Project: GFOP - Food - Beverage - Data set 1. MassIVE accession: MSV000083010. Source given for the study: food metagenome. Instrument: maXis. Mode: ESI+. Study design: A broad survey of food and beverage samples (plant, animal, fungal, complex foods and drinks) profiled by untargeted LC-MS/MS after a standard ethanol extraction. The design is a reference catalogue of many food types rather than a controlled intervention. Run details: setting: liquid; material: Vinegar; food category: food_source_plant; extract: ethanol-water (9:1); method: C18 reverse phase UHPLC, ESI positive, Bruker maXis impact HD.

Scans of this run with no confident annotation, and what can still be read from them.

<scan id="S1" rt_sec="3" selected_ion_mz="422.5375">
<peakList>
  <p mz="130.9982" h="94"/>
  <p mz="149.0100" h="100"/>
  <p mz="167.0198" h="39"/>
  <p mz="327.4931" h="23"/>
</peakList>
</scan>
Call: Likely inorganic or metal-containing ion. This scan alone may not settle the call.

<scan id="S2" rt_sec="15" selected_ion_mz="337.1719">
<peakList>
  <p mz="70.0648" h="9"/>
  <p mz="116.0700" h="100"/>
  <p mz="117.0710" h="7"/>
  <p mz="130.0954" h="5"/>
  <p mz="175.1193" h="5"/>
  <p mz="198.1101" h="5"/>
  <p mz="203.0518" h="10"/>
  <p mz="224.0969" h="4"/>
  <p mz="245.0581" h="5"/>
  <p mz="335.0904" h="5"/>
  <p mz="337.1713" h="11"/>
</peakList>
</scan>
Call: Likely formula C12H24N4O7 ([M+H]+, ion C12H25N4O7+). This scan alone may not settle the call.
Ranked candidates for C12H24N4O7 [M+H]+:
  N2-Fructopyranosylarginine, N=C(N)NCCCC(NCC1(O)OCC(O)C(O)C1O)C(=O)O, p=0.14
  NC(N)=NCCCC(NC(C=O)C(O)C(O)C(O)CO)C(=O)O (in silico), p=0.06
  NC(N)=NCCCC(NC1C(O)OC(CO)C(O)C1O)C(=O)O, p=0.05
  NC(N)=NCCCC(NCC(=O)C(O)C(O)C(O)CO)C(=O)O, p=0.05
  not listed, p=0.70

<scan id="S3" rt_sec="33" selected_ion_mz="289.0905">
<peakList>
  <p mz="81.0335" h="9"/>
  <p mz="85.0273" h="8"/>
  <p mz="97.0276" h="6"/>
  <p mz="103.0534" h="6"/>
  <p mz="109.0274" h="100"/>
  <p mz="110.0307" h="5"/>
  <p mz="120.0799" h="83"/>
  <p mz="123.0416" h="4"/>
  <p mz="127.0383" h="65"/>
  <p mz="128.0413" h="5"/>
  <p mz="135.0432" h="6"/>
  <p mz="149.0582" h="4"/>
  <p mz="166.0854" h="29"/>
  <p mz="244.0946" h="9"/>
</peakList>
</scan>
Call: Neutral losses: C6H10O5 to 127.0383, C6H12O6 to 109.0274. No formula scored well. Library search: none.

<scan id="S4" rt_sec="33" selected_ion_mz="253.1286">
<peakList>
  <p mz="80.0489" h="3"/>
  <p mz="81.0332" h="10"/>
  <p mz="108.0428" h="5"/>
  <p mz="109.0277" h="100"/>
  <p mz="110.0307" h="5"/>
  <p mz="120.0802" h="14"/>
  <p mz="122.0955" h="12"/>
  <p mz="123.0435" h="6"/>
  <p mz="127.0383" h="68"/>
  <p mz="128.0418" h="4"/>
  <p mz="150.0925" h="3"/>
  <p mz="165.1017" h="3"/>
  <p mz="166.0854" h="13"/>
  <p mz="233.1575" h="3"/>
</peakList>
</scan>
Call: Ion formula probably C11H17N4O3+. This scan alone may not settle the call.
Ranked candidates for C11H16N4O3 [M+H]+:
  Pro-His, O=C(O)C(Cc1cnc[nH]1)NC(=O)C1CCCN1, p=0.21
  Histidylproline, NC(Cc1c[nH]cn1)C(=O)N1CCCC1C(=O)O, p=0.03
  not listed, p=0.76

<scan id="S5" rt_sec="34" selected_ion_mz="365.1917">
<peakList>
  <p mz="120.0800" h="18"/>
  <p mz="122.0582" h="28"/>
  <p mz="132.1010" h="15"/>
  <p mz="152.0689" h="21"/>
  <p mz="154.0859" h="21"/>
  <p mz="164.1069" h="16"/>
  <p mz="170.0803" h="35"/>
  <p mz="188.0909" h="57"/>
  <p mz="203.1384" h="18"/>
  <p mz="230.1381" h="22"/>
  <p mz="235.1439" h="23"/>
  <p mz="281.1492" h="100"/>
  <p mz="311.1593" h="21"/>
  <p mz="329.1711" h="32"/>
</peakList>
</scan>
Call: Neutral losses: 2 H2O to 329.1711, 3 H2O to 311.1593, C6H10O5 to 203.1384. Likely formula C15H28N2O8 ([M+H]+, ion C15H29N2O8+). Likely class: Carboxylic acids and derivatives.
Ranked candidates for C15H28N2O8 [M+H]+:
  CC(C)CC(NC(=O)C(C)NCC(=O)C(O)C(O)C(O)CO)C(=O)O (in silico), p=0.08
  CC(C)CC(NC(=O)C(C)NC(C=O)C(O)C(O)C(O)CO)C(=O)O (in silico), p=0.04
  not listed, p=0.88

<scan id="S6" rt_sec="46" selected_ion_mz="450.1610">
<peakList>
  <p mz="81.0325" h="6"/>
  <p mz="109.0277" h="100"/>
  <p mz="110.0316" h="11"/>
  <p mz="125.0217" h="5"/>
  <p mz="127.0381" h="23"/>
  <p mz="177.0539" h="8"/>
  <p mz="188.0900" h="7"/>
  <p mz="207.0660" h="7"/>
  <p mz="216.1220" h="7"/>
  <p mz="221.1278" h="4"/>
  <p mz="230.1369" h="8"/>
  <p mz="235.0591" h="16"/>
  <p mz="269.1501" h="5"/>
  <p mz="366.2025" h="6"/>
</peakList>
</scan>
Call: Likely formula C18H24O12 ([M+NH4]+, ion C18H28NO12+).

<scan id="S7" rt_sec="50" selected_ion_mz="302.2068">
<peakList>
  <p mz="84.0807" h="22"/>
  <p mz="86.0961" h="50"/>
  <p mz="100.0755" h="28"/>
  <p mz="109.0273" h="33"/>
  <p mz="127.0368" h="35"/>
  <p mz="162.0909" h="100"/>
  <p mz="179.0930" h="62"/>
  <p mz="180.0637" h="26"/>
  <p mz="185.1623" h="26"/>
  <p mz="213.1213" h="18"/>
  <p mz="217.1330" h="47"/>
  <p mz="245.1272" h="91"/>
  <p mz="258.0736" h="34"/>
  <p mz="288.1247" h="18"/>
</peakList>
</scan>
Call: Likely formula C14H27N3O4 ([M+H]+, ion C14H28N3O4+). This scan alone may not settle the call.
Ranked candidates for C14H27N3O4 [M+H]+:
  Ile-Val-Ala, CCC(C)C(N)C(=O)NC(C(=O)NC(C)C(=O)O)C(C)C, p=0.21
  Val-Ile-Ala, CCC(C)C(NC(=O)C(N)C(C)C)C(=O)NC(C)C(=O)O, p=0.03
  Leu-Val-Ala, CC(C)CC(N)C(=O)NC(C(=O)NC(C)C(=O)O)C(C)C, p=0.03
  not listed, p=0.73

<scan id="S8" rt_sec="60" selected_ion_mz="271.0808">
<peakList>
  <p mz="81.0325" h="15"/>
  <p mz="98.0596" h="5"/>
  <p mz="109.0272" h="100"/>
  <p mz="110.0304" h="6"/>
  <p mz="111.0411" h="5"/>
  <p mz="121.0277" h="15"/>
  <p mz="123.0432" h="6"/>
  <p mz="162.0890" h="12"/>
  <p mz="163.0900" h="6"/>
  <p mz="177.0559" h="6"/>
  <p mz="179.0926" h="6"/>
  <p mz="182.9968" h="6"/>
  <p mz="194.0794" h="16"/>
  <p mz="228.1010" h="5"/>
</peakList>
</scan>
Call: Neutral losses: C6H10O5 to 109.0272. Ion formula probably C12H15O7+.

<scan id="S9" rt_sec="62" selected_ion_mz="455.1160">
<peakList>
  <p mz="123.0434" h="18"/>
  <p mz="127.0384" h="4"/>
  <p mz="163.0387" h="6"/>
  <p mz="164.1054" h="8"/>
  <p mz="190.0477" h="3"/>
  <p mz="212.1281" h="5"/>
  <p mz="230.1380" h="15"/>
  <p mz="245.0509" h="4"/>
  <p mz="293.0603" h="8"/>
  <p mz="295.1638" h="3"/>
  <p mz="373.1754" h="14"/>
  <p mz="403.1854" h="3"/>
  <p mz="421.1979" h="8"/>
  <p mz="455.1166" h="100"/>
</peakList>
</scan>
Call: Neutral losses: C6H10O5 to 293.0603. No formula scored well. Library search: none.

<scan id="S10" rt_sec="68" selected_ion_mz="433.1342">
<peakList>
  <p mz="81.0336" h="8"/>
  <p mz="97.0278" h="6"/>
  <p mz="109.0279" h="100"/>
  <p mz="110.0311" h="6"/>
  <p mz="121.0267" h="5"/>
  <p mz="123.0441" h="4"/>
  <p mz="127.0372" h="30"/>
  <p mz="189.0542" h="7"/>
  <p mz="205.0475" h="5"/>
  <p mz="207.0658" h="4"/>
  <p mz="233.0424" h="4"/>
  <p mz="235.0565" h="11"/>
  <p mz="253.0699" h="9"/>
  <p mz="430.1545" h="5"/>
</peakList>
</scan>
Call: Neutral losses: C12H20O10 to 109.0279. Ion formula probably C18H25O12+.

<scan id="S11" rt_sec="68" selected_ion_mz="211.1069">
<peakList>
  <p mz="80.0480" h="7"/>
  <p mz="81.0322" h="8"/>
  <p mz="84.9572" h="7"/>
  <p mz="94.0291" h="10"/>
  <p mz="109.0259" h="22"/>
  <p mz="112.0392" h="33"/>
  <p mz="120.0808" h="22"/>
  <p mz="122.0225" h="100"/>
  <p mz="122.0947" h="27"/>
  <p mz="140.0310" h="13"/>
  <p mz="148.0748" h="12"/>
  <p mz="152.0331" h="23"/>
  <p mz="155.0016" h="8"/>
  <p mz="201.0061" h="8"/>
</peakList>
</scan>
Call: Neutral losses: C3H9N to 152.0331. Likely formula C10H14N2O3 ([M+H]+, ion C10H15N2O3+).

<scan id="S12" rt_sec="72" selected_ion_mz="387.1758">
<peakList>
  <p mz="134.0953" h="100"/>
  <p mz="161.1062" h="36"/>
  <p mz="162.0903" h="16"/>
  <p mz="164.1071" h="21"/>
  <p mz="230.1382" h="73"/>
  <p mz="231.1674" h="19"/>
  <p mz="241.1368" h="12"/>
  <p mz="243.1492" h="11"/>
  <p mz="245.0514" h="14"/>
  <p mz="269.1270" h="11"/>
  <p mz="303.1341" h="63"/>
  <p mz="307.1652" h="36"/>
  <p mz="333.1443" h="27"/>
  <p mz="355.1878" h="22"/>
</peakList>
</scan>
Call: Neutral losses: 3 H2O to 333.1443. Low-mass fragments fit 164.1071 C10H14NO+. Formula candidates: C17H27N2O8+ (92% of fragment height). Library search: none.

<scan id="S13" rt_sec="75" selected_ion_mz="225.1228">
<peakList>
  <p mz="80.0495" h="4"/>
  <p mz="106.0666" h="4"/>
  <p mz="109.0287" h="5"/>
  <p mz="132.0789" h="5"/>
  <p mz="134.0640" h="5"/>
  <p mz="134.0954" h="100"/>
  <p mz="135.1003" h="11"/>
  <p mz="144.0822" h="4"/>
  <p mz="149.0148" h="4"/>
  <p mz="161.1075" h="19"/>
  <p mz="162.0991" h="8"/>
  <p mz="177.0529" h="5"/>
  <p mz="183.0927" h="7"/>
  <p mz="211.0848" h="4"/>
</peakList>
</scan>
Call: Neutral losses: CH2O2 + H2O to 161.1075. Main product ions: 161.1075 C10H13N2+, 134.0954 C9H12N+, 132.0789 C9H10N+, 109.0287 C6H5O2+. Ion formula probably C11H17N2O3+.

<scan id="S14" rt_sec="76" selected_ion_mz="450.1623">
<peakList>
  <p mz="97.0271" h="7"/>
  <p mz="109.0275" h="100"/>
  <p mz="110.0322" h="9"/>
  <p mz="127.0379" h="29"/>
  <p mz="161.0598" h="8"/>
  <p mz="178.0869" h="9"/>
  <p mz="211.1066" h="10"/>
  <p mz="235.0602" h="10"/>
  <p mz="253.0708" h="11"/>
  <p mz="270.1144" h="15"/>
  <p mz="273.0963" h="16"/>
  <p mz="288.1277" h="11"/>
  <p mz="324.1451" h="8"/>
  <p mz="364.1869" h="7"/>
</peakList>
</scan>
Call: No formula scored well. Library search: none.

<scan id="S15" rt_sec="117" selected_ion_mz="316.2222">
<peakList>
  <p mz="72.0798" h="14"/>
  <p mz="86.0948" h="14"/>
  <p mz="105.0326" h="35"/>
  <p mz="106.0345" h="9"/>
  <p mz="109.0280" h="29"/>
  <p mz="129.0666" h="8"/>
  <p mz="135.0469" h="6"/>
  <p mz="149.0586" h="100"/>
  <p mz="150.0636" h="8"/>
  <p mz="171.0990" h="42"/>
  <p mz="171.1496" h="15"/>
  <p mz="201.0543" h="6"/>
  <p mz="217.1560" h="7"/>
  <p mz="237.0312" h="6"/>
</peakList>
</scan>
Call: Peaks explained: 171.1496 C9H19N2O+, 149.0586 C9H9O2+, 109.0280 C6H5O2+, 105.0326 C7H5O+, 86.0948 C5H12N+, 72.0798 C4H10N+. Ion formula probably C15H30N3O4+.
Ranked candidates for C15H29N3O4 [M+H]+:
  CC(C)C(N)C(=O)NC(C(=O)NC(C(=O)O)C(C)C)C(C)C, p=0.37
  not listed, p=0.63

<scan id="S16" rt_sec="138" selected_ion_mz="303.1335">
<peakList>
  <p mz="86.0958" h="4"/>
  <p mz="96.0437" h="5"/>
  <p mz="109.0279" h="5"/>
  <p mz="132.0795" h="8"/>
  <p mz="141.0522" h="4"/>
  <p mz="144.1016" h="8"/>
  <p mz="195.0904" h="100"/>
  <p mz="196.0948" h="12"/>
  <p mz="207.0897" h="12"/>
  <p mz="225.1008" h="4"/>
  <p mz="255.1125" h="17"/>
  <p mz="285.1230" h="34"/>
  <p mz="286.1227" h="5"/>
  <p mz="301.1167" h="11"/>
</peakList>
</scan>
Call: Neutral losses: H2O to 285.1230. Tentatively Aspergillspin B, OCC(O)C(O)CC(O)c1nccc2c1[nH]c1ccccc12 (C16H18N2O4, [M+H]+).
Ranked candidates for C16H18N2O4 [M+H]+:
  Aspergillspin B, OCC(O)C(O)CC(O)c1nccc2c1[nH]c1ccccc12, p=0.59
  not listed, p=0.41

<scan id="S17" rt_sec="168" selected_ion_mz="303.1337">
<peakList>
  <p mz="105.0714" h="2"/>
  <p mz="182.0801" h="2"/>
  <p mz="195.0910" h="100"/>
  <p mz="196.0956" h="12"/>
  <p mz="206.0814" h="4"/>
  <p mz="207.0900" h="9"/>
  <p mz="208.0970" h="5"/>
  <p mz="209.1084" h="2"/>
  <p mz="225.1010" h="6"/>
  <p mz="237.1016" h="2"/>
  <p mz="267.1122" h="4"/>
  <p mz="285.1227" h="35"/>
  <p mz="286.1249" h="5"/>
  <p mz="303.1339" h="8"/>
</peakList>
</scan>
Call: Neutral losses: H2O to 285.1227. Peaks explained: 285.1227 C16H17N2O3+, 195.0910 C13H11N2+. Tentatively Aspergillspin B, OCC(O)C(O)CC(O)c1nccc2c1[nH]c1ccccc12 (C16H18N2O4, [M+H]+).
Ranked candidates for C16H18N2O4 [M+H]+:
  Aspergillspin B, OCC(O)C(O)CC(O)c1nccc2c1[nH]c1ccccc12, p=0.62
  not listed, p=0.38

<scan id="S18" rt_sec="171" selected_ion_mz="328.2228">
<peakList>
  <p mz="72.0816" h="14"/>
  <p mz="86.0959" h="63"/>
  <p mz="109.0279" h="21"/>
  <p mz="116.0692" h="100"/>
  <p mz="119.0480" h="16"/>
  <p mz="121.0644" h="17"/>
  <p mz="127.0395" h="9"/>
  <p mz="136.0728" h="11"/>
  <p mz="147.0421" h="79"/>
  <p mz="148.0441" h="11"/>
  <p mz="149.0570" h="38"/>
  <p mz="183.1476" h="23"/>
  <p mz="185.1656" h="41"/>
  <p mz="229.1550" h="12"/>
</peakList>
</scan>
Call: Fragments: 183.1476 C10H19N2O+, 116.0692 C5H10NO2+, 86.0959 C5H12N+. Tentatively Ile-Val-Pro, CCC(C)C(N)C(=O)NC(C(=O)N1CCCC1C(=O)O)C(C)C or a related isomer (C16H29N3O4, [M+H]+).

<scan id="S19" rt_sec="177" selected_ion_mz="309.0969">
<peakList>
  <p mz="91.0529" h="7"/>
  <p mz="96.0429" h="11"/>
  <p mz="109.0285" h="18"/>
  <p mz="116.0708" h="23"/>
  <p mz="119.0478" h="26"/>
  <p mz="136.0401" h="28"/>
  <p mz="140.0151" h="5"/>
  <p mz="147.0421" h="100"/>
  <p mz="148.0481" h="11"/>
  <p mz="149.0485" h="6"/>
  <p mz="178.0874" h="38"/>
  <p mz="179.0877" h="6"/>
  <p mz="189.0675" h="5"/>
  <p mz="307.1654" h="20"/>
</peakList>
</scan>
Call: Neutral losses: C6H10O5 to 147.0421. Low-mass fragments fit 116.0708 C5H10NO2+. No formula scored well. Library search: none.

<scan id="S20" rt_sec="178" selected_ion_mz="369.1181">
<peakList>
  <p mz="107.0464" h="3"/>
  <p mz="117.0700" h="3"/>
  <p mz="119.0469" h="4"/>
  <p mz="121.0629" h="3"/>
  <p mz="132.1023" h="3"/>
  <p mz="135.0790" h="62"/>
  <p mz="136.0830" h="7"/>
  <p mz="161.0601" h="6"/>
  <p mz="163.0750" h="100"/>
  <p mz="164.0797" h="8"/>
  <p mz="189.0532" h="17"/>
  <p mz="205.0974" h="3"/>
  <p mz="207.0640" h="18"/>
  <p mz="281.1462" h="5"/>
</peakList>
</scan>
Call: Neutral losses: C6H10O5 to 207.0640, C6H12O6 to 189.0532. Likely formula C17H22O10 ([M+H-H2O]+, ion C17H21O9+). This scan alone may not settle the call.
Ranked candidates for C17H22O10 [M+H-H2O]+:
  COc1cc(C=CC(=O)OCC2OC(O)C(O)C(O)C2O)cc(OC)c1O, p=0.13
  Sinapoylhexoside, COc1cc(C=CC(=O)OC2OC(CO)C(O)C(O)C2O)cc(OC)c1O, p=0.13
  COc1cc(C=CC(=O)OCC(O)C(O)C(O)C(O)C=O)cc(OC)c1O, p=0.05
  not listed, p=0.69

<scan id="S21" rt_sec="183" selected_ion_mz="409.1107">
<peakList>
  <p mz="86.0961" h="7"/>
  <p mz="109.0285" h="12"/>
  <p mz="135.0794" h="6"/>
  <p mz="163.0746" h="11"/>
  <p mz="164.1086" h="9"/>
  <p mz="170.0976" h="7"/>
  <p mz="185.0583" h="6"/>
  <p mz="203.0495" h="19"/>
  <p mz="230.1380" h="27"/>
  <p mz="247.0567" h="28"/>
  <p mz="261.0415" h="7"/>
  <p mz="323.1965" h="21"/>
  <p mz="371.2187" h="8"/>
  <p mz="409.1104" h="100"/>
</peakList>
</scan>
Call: Neutral losses: C6H10O5 to 247.0567. Low-mass fragments fit 86.0961 C5H12N+. No formula scored well. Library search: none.

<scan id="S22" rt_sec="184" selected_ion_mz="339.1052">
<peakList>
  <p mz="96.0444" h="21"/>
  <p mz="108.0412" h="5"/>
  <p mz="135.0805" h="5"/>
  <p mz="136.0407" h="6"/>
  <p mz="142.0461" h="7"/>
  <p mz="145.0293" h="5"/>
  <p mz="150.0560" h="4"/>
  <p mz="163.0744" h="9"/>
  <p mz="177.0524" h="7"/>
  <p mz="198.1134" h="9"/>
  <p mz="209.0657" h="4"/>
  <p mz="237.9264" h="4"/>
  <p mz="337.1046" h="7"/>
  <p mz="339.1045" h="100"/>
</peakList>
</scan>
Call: Neutral losses: C6H10O5 to 177.0524, C6H8O6 to 163.0744. Ion formula probably C16H19O8+. This scan alone may not settle the call.

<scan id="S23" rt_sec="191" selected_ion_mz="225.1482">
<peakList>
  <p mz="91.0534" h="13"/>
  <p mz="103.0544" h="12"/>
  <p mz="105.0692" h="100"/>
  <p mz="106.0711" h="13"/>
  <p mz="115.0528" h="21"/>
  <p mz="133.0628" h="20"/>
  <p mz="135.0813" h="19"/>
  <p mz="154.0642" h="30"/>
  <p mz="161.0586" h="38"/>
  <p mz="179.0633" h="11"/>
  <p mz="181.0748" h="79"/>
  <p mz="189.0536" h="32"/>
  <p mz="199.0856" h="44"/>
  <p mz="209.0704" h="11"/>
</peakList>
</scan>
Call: Likely formula C13H20O3 ([M+H]+, ion C13H21O3+). Some main peaks are unassigned, so the spectrum may be mixed.

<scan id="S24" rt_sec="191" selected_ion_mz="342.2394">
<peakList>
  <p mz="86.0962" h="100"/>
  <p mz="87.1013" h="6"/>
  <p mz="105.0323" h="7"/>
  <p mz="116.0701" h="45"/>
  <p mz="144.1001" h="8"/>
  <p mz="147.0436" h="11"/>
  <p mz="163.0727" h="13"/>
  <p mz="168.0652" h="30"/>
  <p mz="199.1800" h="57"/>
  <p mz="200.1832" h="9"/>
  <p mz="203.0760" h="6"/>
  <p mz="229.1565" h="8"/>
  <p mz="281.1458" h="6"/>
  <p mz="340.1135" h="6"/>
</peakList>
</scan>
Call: Tentatively Leu-Ile-Pro, CCC(C)C(NC(=O)C(N)CC(C)C)C(=O)N1CCCC1C(=O)O or a related isomer (C17H31N3O4, [M+H]+).
Ranked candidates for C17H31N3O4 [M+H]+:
  Ile-Ile-Pro, CCC(C)C(N)C(=O)NC(C(=O)N1CCCC1C(=O)O)C(C)CC, p=0.10
  Leu-Leu-Pro, CC(C)CC(N)C(=O)NC(CC(C)C)C(=O)N1CCCC1C(=O)O, p=0.06
  Leu-Ile-Pro, CCC(C)C(NC(=O)C(N)CC(C)C)C(=O)N1CCCC1C(=O)O, p=0.05
  Ile-Leu-Pro, CCC(C)C(N)C(=O)NC(CC(C)C)C(=O)N1CCCC1C(=O)O, p=0.05
  not listed, p=0.74

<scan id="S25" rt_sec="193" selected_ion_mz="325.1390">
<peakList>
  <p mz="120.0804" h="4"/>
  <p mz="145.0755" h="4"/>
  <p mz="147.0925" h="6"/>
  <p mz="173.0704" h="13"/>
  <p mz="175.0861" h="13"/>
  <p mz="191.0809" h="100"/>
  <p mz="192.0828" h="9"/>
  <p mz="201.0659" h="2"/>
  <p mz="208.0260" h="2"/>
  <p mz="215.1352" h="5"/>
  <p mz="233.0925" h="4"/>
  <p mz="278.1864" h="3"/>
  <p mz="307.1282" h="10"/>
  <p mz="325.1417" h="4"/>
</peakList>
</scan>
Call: Likely Quinoxalinedione + 2Methyl +, Cc1cc2[nH]c(=O)c(=O)n(CC(O)C(O)C(O)CO)c2cc1C (C15H20N2O6, [M+H]+).
Ranked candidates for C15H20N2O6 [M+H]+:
  Quinoxalinedione + 2Methyl +, Cc1cc2[nH]c(=O)c(=O)n(CC(O)C(O)C(O)CO)c2cc1C, p=0.78
  Cc1cc2[nH]c(=O)c(=O)[nH]c2c(CC(O)C(O)C(O)CO)c1C, p=0.05
  not listed, p=0.17

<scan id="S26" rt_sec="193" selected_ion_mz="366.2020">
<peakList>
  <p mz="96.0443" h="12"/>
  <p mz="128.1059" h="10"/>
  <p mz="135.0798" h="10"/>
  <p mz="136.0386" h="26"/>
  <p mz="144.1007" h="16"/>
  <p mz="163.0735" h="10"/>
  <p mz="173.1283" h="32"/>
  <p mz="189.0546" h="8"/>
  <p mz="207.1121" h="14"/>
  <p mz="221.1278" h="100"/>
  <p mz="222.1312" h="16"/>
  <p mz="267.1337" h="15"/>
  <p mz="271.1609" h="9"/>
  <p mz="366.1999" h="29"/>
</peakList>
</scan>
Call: Fragments: 221.1278 C12H17N2O2+, 173.1283 C8H17N2O2+, 144.1007 C7H14NO2+, 136.0386 C7H6NO2+. Ion formula probably C18H28N3O5+.

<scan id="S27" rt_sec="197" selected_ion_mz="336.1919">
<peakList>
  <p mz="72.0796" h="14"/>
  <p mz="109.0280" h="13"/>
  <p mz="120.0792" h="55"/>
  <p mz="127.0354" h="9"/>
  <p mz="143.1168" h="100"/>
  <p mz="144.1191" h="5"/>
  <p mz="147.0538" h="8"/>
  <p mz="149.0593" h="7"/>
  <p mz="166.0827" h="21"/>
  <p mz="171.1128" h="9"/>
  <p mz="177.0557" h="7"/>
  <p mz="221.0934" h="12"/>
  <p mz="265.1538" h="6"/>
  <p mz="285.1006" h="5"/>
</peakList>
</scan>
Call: Tentatively Ala-Val-Phe, CC(N)C(=O)NC(C(=O)NC(Cc1ccccc1)C(=O)O)C(C)C or a related isomer (C17H25N3O4, [M+H]+).
Ranked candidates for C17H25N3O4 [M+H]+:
  Ala-Val-Phe, CC(N)C(=O)NC(C(=O)NC(Cc1ccccc1)C(=O)O)C(C)C, p=0.24
  Val-Ala-Phe, CC(NC(=O)C(N)C(C)C)C(=O)NC(Cc1ccccc1)C(=O)O, p=0.07
  not listed, p=0.69

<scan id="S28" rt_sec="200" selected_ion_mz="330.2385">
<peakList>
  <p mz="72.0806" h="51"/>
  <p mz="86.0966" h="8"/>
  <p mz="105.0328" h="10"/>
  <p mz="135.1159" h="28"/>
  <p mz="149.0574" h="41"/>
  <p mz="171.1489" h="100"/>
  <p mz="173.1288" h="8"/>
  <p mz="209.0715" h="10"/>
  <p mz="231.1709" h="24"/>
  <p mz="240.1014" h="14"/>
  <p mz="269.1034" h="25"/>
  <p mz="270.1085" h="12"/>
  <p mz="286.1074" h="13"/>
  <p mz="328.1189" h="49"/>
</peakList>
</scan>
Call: Likely formula C16H31N3O4 ([M+H]+, ion C16H32N3O4+).
Ranked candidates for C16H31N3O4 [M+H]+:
  Val-Val-Ile, CCC(C)C(NC(=O)C(NC(=O)C(N)C(C)C)C(C)C)C(=O)O, p=0.21
  Val-Val-Leu, CC(C)CC(NC(=O)C(NC(=O)C(N)C(C)C)C(C)C)C(=O)O, p=0.04
  COC(=O)C(NC(=O)C(NC(=O)C(N)C(C)C)C(C)C)C(C)C, p=0.03
  not listed, p=0.72

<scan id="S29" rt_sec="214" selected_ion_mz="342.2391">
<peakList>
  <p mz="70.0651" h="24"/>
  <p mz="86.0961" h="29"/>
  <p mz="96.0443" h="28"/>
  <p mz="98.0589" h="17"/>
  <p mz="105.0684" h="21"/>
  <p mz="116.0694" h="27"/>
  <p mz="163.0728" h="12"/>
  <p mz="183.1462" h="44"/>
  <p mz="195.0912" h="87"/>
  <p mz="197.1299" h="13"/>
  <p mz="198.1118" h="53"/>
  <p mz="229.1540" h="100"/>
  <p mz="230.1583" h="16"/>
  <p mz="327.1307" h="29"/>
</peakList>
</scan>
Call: Likely diprotin A, CCC(C)C(N)C(=O)N1CCCC1C(=O)NC(C(=O)O)C(C)CC or a close isomer (C17H31N3O4, [M+H]+).
Ranked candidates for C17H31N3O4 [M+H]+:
  diprotin A, CCC(C)C(N)C(=O)N1CCCC1C(=O)NC(C(=O)O)C(C)CC, p=0.22
  Leu-Pro-Ile, CCC(C)C(NC(=O)C1CCCN1C(=O)C(N)CC(C)C)C(=O)O, p=0.06
  Ile-Pro-Leu, CCC(C)C(N)C(=O)N1CCCC1C(=O)NC(CC(C)C)C(=O)O, p=0.04
  CCC(C)C(N)C(=O)N1CCCC1C(=O)NC(C(=O)OC)C(C)C (in silico), p=0.03
  not listed, p=0.65
